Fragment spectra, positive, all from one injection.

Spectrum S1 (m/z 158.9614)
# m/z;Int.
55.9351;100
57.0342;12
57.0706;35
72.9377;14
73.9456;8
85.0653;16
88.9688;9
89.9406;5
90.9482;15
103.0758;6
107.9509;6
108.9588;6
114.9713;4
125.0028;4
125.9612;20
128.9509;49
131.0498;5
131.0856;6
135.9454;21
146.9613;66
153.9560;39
Likely inorganic or metal-containing ion. (p = 0.80). Retention time: 97 s.

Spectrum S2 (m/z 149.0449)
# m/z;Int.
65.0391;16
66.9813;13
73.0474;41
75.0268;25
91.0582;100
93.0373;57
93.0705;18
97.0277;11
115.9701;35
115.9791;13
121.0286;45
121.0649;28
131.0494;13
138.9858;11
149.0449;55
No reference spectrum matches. No formula scored well. Retention time: 101 s.

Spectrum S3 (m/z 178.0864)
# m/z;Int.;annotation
88.0220;34;
108.0809;10;C7H10N+ loss of C3H2O2
116.9662;4;
118.0653;8;C8H8N+ loss of C2H4O2
132.0446;10;C8H6NO+ loss of C2H6O
132.0808;21;C9H10N+ loss of CH2O2
136.0759;69;C8H10NO+ loss of C2H2O
142.0663;4;C10H8N+ loss of 2 H2O
160.0758;100;C10H10NO+ loss of H2O
172.9922;7;
178.0861;28;C10H12NO2+ precursor
Likely formula C10H11NO2 ([M+H]+, ion C10H12NO2+). (p = 0.82). Retention time: 96 s.
Chance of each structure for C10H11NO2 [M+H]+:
3-(2-hydroxyethyl)-1,3-dihydroindol-2-one, O=C1Nc2ccccc2C1CCO: 5%
3-hydroxy-1,3,4,5-tetrahydro-1-benzazepin-2-one, O=C1Nc2ccccc2CCC1O: 5%
3a-Hydroxyfuroindoline, OC12CCOC1Nc1ccccc12: 4%
CC1c2ccccc2NC(=O)C1O (in silico): 3%
something else: 83%

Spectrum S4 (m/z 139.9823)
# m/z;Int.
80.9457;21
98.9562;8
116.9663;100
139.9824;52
Likely inorganic or metal-containing ion. (p = 0.65). Retention time: 107 s.

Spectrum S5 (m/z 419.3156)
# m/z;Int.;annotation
57.0706;52;C4H9+
71.0861;100;C5H11+
85.1017;53;C6H13+
149.0235;89;C8H5O3+
223.1688;7;C14H23O2+
223.1900;8;
238.8630;5;
Likely formula C26H42O4 ([M+H]+, ion C26H43O4+). (p = 0.98). Retention time: 107 s.
Chance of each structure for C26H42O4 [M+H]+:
Diisononyl phthalate, CC(C)CCCCCCOC(=O)c1ccccc1C(=O)OCCCCCCC(C)C: 30%
Bis(3,5,5-trimethylhexyl) phthalate, CC(CCOC(=O)c1ccccc1C(=O)OCCC(C)CC(C)(C)C)CC(C)(C)C: 5%
bis(2,4-dimethylheptyl) benzene-1,2-dicarboxylate, CCCC(C)CC(C)COC(=O)c1ccccc1C(=O)OCC(C)CC(C)CCC: 3%
something else: 62%

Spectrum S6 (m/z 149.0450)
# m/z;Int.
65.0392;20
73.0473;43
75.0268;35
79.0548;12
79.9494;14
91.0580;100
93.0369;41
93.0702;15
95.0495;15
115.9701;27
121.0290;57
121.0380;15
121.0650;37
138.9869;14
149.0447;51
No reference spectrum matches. No formula scored well. Low-mass fragments fit 95.0495 C6H7O+, 79.0548 C6H7+. Retention time: 106 s.

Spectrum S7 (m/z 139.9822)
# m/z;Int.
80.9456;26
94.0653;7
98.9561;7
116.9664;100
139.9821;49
Likely inorganic or metal-containing ion. (p = 0.80). Retention time: 96 s.

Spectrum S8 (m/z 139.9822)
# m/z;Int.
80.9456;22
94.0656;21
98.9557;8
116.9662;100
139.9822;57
Likely inorganic or metal-containing ion. (p = 0.80). Retention time: 102 s.

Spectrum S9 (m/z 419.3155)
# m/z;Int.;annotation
57.0706;57;C4H9+
71.0862;100;C5H11+
85.1017;63;C6H13+
149.0233;94;C8H5O3+
167.1580;4;
200.9948;6;
219.1380;5;C14H19O2+
287.7294;6;
410.8423;5;
Likely formula C26H42O4 ([M+H]+, ion C26H43O4+). (p = 0.97). Retention time: 96 s.
Chance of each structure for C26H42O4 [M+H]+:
Diisononyl phthalate, CC(C)CCCCCCOC(=O)c1ccccc1C(=O)OCCCCCCC(C)C: 30%
Bis(3,5,5-trimethylhexyl) phthalate, CC(CCOC(=O)c1ccccc1C(=O)OCCC(C)CC(C)(C)C)CC(C)(C)C: 5%
bis(2,4-dimethylheptyl) benzene-1,2-dicarboxylate, CCCC(C)CC(C)COC(=O)c1ccccc1C(=O)OCC(C)CC(C)CCC: 3%
something else: 62%

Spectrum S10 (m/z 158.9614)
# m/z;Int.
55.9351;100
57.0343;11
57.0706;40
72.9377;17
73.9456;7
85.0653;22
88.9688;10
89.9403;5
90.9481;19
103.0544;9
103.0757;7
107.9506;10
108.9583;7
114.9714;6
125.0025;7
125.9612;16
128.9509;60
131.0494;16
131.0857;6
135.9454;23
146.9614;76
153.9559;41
Likely inorganic or metal-containing ion. (p = 0.80). Retention time: 103 s.

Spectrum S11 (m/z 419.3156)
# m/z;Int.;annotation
57.0706;48;C4H9+
71.0861;100;C5H11+
85.1018;44;C6H13+
149.0233;79;C8H5O3+
223.1735;13;
326.0460;4;
389.3546;5;
394.3671;5;
Likely formula C26H42O4 ([M+H]+, ion C26H43O4+). Class: Benzene and substituted derivatives. (p = 0.97). Retention time: 102 s.
Chance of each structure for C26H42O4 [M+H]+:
Diisononyl phthalate, CC(C)CCCCCCOC(=O)c1ccccc1C(=O)OCCCCCCC(C)C: 30%
Bis(3,5,5-trimethylhexyl) phthalate, CC(CCOC(=O)c1ccccc1C(=O)OCCC(C)CC(C)(C)C)CC(C)(C)C: 5%
bis(2,4-dimethylheptyl) benzene-1,2-dicarboxylate, CCCC(C)CC(C)COC(=O)c1ccccc1C(=O)OCC(C)CC(C)CCC: 3%
something else: 62%

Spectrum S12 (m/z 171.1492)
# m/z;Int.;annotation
55.0550;11;C4H7+
72.0450;89;C3H6NO+ loss of C6H13N
83.0860;25;C6H11+ loss of C3H8N2O
89.0715;100;C3H9N2O+ loss of C6H10
100.1124;11;C6H14N+ loss of C3H5NO
171.1493;98;C9H19N2O+ precursor
Likely formula C9H18N2O ([M+H]+, ion C9H19N2O+). (p = 0.89). Retention time: 102 s.
Chance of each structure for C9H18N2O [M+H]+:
3-Cyclohexyl-1,1-dimethylurea, CN(C)C(=O)NC1CCCCC1: 14%
something else: 86%

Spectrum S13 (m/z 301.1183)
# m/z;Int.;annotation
185.0710;10;C11H9N2O+
211.0866;27;C13H11N2O+ loss of C3H6O3
213.0655;5;C12H9N2O2+ loss of C4H8O2
235.0866;5;C15H11N2O+ loss of CH6O3
239.0815;22;C14H11N2O2+ loss of C2H6O2
247.0865;10;C16H11N2O+ loss of 3 H2O
265.0970;7;C16H13N2O2+ loss of 2 H2O
283.1075;100;C16H15N2O3+ loss of H2O
301.1185;5;C16H17N2O4+ precursor
[M+H]+ of C16H16N2O4; best candidate, uncertain: 3,4,5-trihydroxy-1-(9H-pyrido[3,4-b]indol-1-yl)pentan-1-one, O=C(CC(O)C(O)CO)c1nccc2c1[nH]c1ccccc12. (p = 0.64). Retention time: 97 s.
Chance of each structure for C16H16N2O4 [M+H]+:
3,4,5-trihydroxy-1-(9H-pyrido[3,4-b]indol-1-yl)pentan-1-one, O=C(CC(O)C(O)CO)c1nccc2c1[nH]c1ccccc12: 64%
3,4,5-trihydroxy-2-(9H-pyrido[3,4-b]indol-1-yl)pentanal, O=CC(c1nccc2c1[nH]c1ccccc12)C(O)C(O)CO: 3%
something else: 33%

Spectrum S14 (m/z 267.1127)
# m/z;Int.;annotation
57.0706;29;C4H9+
85.0653;14;C5H9O+
91.0579;7;
141.0697;5;C11H9+
182.0836;5;C12H10N2+•
185.0709;6;C11H9N2O+ loss of C5H6O
201.0232;23;
202.0244;8;
208.0996;10;C14H12N2+•
211.0869;6;C13H11N2O+ loss of C3H4O
221.1084;9;C15H13N2+ loss of CH2O2
223.0865;27;C14H11N2O+ loss of C2H4O
249.1006;12;
267.1127;100;C16H15N2O2+ precursor
Tentative composition C16H15N2O2+. (p = 0.65). Retention time: 102 s.
Chance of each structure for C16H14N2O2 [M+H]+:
CC(=O)CCC(=O)c1nccc2c1[nH]c1ccccc12 (in silico): 10%
O=CCCCC(=O)c1nccc2c1[nH]c1ccccc12 (in silico): 4%
something else: 86%

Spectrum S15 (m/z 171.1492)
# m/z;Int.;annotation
55.0550;10;C4H7+
72.0450;87;C3H6NO+ loss of C6H13N
83.0860;25;C6H11+ loss of C3H8N2O
89.0714;100;C3H9N2O+ loss of C6H10
100.1124;10;C6H14N+ loss of C3H5NO
171.1492;85;C9H19N2O+ precursor
Likely formula C9H18N2O ([M+H]+, ion C9H19N2O+). (p = 0.89). Retention time: 97 s.
Chance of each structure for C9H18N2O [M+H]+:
3-Cyclohexyl-1,1-dimethylurea, CN(C)C(=O)NC1CCCCC1: 28%
something else: 72%

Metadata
Listed for the study as a whole: Botrytis cinerea, Bacillus subtilis
Mass spectrometer: Q Exactive HF
Preparation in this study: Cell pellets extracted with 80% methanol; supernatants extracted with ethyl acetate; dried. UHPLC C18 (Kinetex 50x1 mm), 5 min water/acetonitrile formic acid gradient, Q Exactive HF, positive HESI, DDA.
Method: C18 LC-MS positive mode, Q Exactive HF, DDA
Title: Botrytis-Bacillus - Interaction
Tags: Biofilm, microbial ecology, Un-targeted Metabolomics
